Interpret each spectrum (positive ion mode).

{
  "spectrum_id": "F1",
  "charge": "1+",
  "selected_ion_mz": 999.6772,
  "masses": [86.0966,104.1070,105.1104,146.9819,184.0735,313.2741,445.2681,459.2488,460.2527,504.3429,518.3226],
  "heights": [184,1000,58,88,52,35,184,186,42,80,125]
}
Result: Small ions: 104.1070 C5H14NO+, 86.0966 C5H12N+. Formula: undetermined. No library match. RT = 6.3 min

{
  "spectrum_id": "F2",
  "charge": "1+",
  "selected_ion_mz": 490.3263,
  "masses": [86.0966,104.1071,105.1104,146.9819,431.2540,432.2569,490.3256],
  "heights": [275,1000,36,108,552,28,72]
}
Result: Likely the lipid LPC O-15:0 (C23H50NO6P, [M+Na]+). RT = 6.0 min.
Annotated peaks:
- 86.0966 C5H12N+
- 104.1071 C5H14NO+
- 146.9819 C2H5NaO4P+
- 431.2540 C20H41NaO6P+ loss of C3H9N
- 490.3256 precursor

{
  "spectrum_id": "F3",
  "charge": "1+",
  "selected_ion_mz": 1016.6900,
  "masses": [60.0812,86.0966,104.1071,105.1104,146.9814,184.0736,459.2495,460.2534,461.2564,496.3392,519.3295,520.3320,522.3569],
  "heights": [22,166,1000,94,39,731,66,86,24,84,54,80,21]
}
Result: Small ions: 104.1071 C5H14NO+, 86.0966 C5H12N+. Formula: undetermined. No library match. RT = 6.3 min

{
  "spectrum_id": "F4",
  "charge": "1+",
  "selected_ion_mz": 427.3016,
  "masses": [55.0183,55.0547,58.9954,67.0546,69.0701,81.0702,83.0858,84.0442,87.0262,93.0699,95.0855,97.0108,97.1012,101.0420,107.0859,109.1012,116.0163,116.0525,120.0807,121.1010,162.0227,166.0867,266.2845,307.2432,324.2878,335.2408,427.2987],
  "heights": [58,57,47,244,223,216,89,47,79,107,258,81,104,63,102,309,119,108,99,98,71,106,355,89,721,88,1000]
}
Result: Small ions: 166.0867 C9H12NO2+, 121.1010 C9H13+, 120.0807 C8H10N+, 109.1012 C8H13+, 107.0859 C8H11+, 97.1012 C7H13+, 95.0855 C7H11+, 93.0699 C7H9+, 84.0442 C4H6NO+, 83.0858 C6H11+, 81.0702 C6H9+, 69.0701 C5H9+, 67.0546 C5H7+, 55.0547 C4H7+, 55.0183 C3H3O+. Formula: undetermined. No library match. RT = 7.8 min

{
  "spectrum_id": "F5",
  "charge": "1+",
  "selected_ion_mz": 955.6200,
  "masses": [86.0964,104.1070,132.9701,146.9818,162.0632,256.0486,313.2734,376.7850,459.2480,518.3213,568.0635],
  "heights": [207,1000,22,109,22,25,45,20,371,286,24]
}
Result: Small ions: 104.1070 C5H14NO+, 86.0964 C5H12N+. Formula: undetermined. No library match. RT = 6.3 min

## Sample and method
Source: Mus musculus
MS platform: Q Exactive
Preparation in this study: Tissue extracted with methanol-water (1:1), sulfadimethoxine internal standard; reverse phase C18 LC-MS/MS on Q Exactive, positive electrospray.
Extract: methanol-water (1:1)
Method: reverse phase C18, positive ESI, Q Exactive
Title: ABX 3D Mouse Plates 1-16
Tags: 3DMouse
